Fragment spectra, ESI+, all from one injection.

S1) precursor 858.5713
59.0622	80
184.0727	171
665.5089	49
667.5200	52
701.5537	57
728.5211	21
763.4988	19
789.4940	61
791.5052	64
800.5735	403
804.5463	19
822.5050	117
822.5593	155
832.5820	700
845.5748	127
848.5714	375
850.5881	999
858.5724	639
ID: Ion formula probably C50H76N5O7+. Another ion of the same compound would help confirm this. Much of the strong signal is not assigned to this ion. RT 321 s.

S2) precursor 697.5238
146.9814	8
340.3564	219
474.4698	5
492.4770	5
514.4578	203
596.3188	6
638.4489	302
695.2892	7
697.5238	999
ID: C37H75N2NaO6P+; most likely C37H75N2O6P as [M+Na]+. No structure assigned. Estimated probability 0.84. RT 323 s.
Assigned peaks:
  697.5238: C37H75N2NaO6P+ precursor
  638.4489: C34H66NNaO6P+ (loss of C3H9N)
  340.3564: C22H46NO+

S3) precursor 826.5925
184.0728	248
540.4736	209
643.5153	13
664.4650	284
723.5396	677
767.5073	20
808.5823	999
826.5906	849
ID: Tentatively the lipid PC 38:4;O (C46H84NO9P, [M+H]+). A better scan would help confirm this. Estimated probability 0.69. RT 324 s.
Assigned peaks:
  826.5906: C46H85NO9P+ precursor
  808.5823: C46H83NO8P+ (loss of H2O)
  184.0728: C5H15NO4P+

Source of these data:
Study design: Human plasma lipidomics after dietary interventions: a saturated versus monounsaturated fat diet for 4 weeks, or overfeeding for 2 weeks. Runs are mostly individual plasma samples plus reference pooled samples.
Run type: pooled QC
Data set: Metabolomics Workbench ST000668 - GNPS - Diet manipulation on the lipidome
